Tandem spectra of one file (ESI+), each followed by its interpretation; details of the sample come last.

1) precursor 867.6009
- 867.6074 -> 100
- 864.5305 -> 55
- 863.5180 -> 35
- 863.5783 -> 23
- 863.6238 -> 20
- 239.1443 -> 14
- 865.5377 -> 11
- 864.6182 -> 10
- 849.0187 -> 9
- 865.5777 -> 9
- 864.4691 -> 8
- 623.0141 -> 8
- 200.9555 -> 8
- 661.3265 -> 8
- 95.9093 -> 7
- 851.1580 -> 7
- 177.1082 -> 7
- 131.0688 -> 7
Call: No annotation. Eluted at 444 s.

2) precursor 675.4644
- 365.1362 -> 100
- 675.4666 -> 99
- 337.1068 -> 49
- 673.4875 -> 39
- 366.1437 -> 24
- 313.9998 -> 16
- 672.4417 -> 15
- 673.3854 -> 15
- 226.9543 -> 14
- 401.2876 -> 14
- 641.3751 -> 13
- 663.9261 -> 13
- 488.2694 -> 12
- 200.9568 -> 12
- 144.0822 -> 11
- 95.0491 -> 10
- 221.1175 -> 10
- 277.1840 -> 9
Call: Composition C34H68NaO11+; not identified further. This ion alone may not settle the call. Eluted at 448 s.

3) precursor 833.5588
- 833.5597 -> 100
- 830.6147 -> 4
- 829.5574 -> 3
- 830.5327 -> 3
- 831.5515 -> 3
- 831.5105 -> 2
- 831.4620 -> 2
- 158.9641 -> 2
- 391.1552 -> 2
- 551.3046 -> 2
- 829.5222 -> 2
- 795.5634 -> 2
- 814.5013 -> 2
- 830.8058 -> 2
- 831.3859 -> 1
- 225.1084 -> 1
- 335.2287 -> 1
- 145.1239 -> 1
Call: Ion formula probably C42H82NaO14+. This ion alone may not settle the call. Eluted at 450 s.

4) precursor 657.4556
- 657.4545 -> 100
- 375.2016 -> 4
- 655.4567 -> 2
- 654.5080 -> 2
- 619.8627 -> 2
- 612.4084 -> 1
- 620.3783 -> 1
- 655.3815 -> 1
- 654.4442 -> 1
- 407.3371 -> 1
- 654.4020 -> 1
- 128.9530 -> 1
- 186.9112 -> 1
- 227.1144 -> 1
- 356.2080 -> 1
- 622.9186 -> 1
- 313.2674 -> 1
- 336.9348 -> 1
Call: Ion formula probably C34H66NaO10+. This ion alone may not settle the call. Eluted at 455 s.

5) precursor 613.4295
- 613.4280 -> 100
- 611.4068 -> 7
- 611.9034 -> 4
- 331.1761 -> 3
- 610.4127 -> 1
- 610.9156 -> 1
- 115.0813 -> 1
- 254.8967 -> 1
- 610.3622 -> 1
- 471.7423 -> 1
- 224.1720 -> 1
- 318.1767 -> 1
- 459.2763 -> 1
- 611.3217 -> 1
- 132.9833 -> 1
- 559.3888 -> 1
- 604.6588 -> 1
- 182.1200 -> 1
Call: Ion formula probably C32H62NaO9+. This ion alone may not settle the call. Eluted at 458 s.

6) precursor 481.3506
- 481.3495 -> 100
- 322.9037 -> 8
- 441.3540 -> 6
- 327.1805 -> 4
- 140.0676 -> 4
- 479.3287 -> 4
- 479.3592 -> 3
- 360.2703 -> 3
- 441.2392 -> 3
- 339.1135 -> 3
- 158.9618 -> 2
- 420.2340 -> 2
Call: Composition C26H50NaO6+; not identified further. This ion alone may not settle the call. Eluted at 460 s.

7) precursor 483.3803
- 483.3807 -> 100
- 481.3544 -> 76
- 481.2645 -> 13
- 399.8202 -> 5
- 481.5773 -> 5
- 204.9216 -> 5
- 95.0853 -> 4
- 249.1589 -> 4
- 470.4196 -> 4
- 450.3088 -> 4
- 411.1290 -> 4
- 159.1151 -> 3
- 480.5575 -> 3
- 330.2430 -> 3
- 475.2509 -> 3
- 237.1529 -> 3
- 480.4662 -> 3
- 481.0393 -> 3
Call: Ion formula probably C30H52NaO3+. A better scan would help confirm this. Eluted at 461 s.

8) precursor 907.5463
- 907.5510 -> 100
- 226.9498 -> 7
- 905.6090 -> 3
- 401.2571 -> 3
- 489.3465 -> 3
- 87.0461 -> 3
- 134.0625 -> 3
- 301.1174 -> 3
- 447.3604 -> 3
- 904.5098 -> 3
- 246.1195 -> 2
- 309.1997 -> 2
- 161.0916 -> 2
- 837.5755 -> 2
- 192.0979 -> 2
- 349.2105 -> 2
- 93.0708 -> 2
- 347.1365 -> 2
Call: Fragments with one fitting formula: 161.0916 C6H13N2O3+. Eluted at 462 s.

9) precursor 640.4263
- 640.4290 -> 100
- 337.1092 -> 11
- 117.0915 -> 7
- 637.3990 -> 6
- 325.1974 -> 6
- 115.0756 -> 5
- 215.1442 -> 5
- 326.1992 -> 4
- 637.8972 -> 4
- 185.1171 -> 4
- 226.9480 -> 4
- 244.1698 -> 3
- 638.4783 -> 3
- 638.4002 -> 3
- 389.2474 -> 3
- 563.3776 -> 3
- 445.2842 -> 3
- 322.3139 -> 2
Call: Fragments with one fitting formula: 117.0915 C6H13O2+, 115.0756 C6H11O2+. Eluted at 463 s.

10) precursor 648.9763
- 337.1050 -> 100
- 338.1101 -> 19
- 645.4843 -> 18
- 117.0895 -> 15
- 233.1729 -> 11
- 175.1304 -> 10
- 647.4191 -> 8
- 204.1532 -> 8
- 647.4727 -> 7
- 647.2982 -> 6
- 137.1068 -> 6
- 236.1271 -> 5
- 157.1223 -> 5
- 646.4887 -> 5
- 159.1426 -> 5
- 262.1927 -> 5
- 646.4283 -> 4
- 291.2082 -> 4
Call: Fragments with one fitting formula: 157.1223 C9H17O2+, 137.1068 C8H13N2+. Eluted at 472 s.

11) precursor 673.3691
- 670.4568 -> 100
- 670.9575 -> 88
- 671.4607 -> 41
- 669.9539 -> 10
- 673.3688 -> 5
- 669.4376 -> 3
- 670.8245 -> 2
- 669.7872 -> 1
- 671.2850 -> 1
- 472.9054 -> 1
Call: Ion formula probably C39H54NaO8+. This ion alone may not settle the call. Much of the strong signal is not assigned to this ion. Eluted at 473 s.

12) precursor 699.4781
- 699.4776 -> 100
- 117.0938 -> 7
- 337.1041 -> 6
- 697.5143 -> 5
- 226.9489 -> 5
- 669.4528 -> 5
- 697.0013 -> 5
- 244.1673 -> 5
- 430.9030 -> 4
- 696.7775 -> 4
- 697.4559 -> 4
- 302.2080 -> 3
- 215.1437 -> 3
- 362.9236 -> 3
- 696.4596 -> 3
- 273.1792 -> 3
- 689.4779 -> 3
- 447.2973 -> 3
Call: Ion formula probably C40H68NaO8+. This ion alone may not settle the call. Eluted at 477 s.

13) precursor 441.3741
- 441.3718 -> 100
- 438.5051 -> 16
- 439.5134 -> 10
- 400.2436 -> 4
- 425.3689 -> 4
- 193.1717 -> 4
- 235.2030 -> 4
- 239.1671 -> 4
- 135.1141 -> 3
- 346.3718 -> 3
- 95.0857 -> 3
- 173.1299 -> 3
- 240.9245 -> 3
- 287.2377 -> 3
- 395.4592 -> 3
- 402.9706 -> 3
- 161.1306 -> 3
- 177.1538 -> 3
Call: Ion formula probably C30H49O2+. A better scan would help confirm this. Eluted at 482 s.

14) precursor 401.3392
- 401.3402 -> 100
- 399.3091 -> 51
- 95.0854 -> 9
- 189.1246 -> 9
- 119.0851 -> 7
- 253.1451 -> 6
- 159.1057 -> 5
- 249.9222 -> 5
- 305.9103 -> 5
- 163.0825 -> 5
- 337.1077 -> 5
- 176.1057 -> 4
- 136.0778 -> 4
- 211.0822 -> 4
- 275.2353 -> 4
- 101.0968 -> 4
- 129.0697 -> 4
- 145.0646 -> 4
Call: Composition C27H45O2+; not identified further. A better scan would help confirm this. Eluted at 483 s.

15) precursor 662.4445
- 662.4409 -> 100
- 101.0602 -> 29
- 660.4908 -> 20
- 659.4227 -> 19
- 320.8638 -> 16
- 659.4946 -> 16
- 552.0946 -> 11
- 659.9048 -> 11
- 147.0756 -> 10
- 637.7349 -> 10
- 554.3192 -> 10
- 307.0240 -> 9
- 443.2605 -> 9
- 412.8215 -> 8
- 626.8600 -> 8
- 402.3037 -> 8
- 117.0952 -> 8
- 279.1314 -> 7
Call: Fragments with one fitting formula: 147.0756 C5H11N2O3+, 101.0602 C5H9O2+. Eluted at 486 s.

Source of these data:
Organism: Homo sapiens
Acquired on: maXis
Material: feces
Study: Danone fermentation study
